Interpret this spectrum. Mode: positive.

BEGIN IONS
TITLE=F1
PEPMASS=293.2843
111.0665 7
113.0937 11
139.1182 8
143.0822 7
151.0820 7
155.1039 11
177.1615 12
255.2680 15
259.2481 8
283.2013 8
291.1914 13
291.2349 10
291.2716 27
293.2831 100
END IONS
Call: Tentative composition C20H37O+. Another ion of the same compound would help confirm this. It comes off at 10.4 min.

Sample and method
Sample origin: Cyanobacteria
Mass spectrometer: maXis
Preparation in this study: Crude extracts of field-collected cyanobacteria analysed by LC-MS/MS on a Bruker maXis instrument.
Sample metadata: method: maXis LC-MS/MS; material: field-collected marine cyanobacteria crude extract
Title: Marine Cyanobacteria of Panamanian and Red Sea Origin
